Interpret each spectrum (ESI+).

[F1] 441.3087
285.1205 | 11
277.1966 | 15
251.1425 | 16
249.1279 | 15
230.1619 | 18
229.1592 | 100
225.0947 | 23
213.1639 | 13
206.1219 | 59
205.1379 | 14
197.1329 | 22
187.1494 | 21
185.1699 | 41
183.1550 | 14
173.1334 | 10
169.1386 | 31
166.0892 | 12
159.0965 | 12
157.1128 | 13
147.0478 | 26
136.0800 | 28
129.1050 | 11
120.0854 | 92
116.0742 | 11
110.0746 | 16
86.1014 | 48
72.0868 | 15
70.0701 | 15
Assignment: C22H41N4O5+; most likely C22H40N4O5 as [M+H]+. No structure assigned. tR 3.7 min.

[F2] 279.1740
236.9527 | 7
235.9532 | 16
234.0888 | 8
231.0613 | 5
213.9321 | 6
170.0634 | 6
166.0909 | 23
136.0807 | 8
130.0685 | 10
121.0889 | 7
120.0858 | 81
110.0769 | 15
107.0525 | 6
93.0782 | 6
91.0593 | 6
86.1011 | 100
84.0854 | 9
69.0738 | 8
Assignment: Tentative composition C15H23N2O3+. A better scan would help confirm this. Some main peaks are unassigned, so the spectrum may be mixed. tR 3.8 min.

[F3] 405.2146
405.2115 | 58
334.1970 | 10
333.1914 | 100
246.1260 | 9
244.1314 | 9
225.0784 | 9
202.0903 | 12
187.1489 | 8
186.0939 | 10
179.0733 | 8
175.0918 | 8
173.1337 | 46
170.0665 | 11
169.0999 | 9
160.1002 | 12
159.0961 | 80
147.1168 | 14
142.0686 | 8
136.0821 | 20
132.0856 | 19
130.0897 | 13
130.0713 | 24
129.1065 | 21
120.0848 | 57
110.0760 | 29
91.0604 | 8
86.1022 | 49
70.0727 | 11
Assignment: Tentative composition C17H34NaO9+. A better scan would help confirm this. Some main peaks are unassigned, so the spectrum may be mixed. tR 3.8 min.

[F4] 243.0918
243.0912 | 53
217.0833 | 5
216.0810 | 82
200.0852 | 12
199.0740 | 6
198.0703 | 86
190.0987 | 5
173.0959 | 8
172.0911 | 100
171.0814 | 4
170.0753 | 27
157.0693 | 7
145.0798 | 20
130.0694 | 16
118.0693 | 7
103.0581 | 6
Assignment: Likely lumichrome, Cc1cc2nc3[nH]c(=O)[nH]c(=O)c3nc2cc1C (C12H10N4O2, [M+H]+). Some main peaks are unassigned, so the spectrum may be mixed. tR 3.8 min.

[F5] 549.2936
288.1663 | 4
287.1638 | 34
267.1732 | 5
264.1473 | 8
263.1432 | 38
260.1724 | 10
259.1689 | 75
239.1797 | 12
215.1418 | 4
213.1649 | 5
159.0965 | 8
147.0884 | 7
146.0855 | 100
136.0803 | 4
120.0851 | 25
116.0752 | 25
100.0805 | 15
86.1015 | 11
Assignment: Tentative composition C27H41N4O8+. Confidence 0.63. tR 3.8 min.
Assigned peaks: 267.1732 C14H23N2O3+ | 239.1797 C18H23+ | 215.1418 C10H19N2O3+ | 213.1649 C16H21+

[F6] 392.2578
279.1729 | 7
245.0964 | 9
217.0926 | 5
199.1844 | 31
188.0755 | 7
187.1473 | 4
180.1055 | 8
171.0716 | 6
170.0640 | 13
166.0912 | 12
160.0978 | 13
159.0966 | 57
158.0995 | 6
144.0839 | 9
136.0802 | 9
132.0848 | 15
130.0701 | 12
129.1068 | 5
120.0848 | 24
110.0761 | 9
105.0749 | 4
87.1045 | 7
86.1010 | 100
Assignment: C21H34N3O4+; most likely C21H33N3O4 as [M+H]+. No structure assigned. Some main peaks are unassigned, so the spectrum may be mixed. tR 3.8 min.

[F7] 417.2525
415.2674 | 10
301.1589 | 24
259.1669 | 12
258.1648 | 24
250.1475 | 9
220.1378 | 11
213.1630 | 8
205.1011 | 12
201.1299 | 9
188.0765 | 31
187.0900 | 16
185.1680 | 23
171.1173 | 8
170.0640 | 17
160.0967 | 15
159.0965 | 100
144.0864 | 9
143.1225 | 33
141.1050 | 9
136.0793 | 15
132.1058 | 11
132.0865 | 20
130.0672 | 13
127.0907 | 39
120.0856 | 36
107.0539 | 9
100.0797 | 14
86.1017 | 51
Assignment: Ion formula C22H33N4O4+; adduct and structure open. A better scan would help confirm this. Some main peaks are unassigned, so the spectrum may be mixed. tR 3.9 min.

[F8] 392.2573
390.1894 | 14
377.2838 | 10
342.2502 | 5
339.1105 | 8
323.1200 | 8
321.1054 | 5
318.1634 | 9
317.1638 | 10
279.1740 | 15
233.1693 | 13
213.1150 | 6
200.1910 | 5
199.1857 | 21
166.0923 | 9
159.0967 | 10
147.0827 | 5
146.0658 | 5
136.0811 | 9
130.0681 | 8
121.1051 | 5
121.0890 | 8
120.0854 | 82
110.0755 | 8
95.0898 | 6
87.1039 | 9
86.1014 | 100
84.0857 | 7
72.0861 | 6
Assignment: Tentative composition C21H34N3O4+. A better scan would help confirm this. Some main peaks are unassigned, so the spectrum may be mixed. tR 3.9 min.

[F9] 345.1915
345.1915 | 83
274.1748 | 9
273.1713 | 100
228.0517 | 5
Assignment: Tentative composition C21H29O2S+. A better scan would help confirm this. Confidence 0.70. tR 4.0 min.
Structure candidates for C21H28O2S [M+H]+, most likely first: CC(=O)C1CCC2C3CC4SCC5(CCC(=O)C=C45)C3CCC12C 0.25 | CC(=O)C1CCC2C3CC4=C5CC(=O)CCC5(CS4)C3CCC12C 0.05 | not listed 0.70
Assigned peaks: 345.1915 C21H29O2S+ (precursor) | 273.1713 C18H25S+ (C3H4O2 lost)

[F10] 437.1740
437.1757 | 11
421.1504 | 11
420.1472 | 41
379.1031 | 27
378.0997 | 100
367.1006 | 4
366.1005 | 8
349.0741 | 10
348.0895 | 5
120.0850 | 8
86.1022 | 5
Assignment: Mass differences fit NH3 to 420.1472, C3H9N to 378.0997. Candidate ion formulas, none certain: C16H29N4O8S+ (75% of fragment height). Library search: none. tR 4.0 min.

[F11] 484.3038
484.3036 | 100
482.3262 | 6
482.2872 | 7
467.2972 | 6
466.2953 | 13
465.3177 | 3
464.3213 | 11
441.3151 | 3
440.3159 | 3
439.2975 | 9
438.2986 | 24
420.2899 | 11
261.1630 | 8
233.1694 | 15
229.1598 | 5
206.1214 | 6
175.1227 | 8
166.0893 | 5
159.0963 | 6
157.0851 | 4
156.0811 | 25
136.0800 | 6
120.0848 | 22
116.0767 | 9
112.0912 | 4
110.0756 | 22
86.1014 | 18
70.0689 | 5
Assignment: Mass differences fit H2O to 466.2953, CO2 to 440.3159, CH2O2 to 438.2986, CH2O2 + H2O to 420.2899. No confident formula. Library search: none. tR 4.1 min.

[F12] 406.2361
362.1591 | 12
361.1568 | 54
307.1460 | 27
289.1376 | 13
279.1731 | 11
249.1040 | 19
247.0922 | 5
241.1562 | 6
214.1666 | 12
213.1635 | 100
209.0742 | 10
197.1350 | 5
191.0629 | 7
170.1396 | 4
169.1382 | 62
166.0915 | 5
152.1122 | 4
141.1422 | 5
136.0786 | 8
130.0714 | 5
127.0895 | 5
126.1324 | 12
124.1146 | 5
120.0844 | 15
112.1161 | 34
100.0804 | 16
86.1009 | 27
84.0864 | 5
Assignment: Tentative composition C21H32N3O5+. A better scan would help confirm this. Some main peaks are unassigned, so the spectrum may be mixed. tR 4.1 min.

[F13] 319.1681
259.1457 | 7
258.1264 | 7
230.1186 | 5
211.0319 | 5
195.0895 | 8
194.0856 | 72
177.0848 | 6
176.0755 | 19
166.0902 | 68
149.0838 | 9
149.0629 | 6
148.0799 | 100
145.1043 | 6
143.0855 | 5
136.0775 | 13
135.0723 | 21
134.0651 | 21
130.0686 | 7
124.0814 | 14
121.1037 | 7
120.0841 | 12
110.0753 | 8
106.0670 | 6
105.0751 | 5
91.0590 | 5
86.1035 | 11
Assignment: Tentative composition C17H23N2O4+. A better scan would help confirm this. Some main peaks are unassigned, so the spectrum may be mixed. tR 4.1 min.

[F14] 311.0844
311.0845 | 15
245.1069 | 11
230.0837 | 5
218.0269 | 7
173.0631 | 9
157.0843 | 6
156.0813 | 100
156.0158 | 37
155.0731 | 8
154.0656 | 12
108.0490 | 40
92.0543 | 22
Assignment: Likely Sulfadimethoxine, COc1cc(NS(=O)(=O)c2ccc(N)cc2)nc(OC)n1 (C12H14N4O4S, [M+H]+). Likely class: Benzene and substituted derivatives. Confidence 0.79. tR 4.1 min.
Structure candidates for C12H14N4O4S [M+H]+, most likely first: Sulfadimethoxine, COc1cc(NS(=O)(=O)c2ccc(N)cc2)nc(OC)n1 0.79 | sulphamoprine, COc1cc(OC)nc(NS(=O)(=O)c2ccc(N)cc2)n1 0.09 | Sulfadoxine, COc1ncnc(NS(=O)(=O)c2ccc(N)cc2)c1OC 0.05 | not listed 0.07
Assigned peaks: 311.0845 C12H15N4O4S+ (precursor) | 245.1069 C12H13N4O2+ (H2O2S lost) | 173.0631 C8H13O2S+ | 156.0813 C11H10N+ | 108.0490 C3H10NOS+ | 92.0543 C3H10NS+

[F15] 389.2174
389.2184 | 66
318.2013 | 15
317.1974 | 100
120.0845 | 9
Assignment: C17H34NaO8+; most likely C17H34O8 as [M+Na]+. No structure assigned. A better scan would help confirm this. Confidence 0.76. tR 4.2 min.
Structure candidates for C17H34O8 [M+Na]+, most likely first: CCCCOCCOCCOCCOCCOCCOCCC(=O)O 0.23 | not listed 0.77

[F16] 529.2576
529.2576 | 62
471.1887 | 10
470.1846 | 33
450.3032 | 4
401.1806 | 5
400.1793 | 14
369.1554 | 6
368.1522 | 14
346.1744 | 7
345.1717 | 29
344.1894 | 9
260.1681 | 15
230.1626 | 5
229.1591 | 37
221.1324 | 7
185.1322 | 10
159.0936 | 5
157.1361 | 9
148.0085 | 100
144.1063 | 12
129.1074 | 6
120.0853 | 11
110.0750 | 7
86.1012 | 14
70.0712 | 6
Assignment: Tentative composition C23H42N2NaO8S+. Confidence 0.65. tR 4.2 min.
Assigned peaks: 529.2576 C23H42N2NaO8S+ (precursor) | 470.1846 C20H33NNaO8S+ (C3H9N lost) | 368.1522 C16H27NNaO5S+ | 159.0936 C10H11N2+ | 148.0085 C4H6NO3S+ | 120.0853 C5H14NS+

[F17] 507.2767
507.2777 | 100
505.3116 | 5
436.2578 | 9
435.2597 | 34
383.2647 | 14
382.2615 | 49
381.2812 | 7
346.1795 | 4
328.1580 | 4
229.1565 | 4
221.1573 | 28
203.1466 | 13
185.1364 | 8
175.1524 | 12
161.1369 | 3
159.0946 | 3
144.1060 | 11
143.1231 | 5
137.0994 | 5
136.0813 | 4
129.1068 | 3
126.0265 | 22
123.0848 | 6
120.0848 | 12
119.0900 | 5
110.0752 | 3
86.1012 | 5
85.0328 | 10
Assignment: Tentative composition C23H43N2O8S+. Confidence 0.51. tR 4.2 min.
Assigned peaks: 507.2777 C23H43N2O8S+ (precursor) | 328.1580 C16H26NO4S+ | 229.1565 C11H21N2O3+ | 221.1573 C11H25O2S+ | 203.1466 C11H23OS+ | 185.1364 C11H21S+ | 161.1369 C9H21S+ | 159.0946 C7H15N2S+ | 136.0813 C5H14NOS+ | 120.0848 C5H14NS+ | 119.0900 C6H15S+

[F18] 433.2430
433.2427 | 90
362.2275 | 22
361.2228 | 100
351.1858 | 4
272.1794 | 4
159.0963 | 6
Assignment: Tentative composition C19H38NaO9+. Confidence 0.86. tR 4.3 min.
Structure candidates for C19H38O9 [M+Na]+, most likely first: CCCCOCCOCCOCCOCCOCCOCCOCCC(=O)O 0.23 | not listed 0.77

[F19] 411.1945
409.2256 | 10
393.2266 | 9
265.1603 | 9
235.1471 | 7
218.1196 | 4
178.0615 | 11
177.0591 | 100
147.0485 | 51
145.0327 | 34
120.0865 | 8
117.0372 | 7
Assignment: [M+H]+ of C23H26N2O5; best candidate, uncertain: COc1cc(C=CC(=O)NCCCCNC(=O)C=Cc2ccc(O)cc2)ccc1O. tR 4.3 min.

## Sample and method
Organism or sample type: Mus musculus
Mass spectrometer: impact
Study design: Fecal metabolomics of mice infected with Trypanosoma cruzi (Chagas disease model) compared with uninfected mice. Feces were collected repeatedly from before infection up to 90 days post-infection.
Material: feces
Infection phase: post
Treatment: Trypanosoma cruzi infection (CL+Luc)
Extract: 50% methanol
Time: day 7 post-infection
Method: LC-MS C18 positive ESI, maXis Impact
Latitude and longitude as deposited: 32.84 N, 117.26 W
Health: Chagas disease (infected)
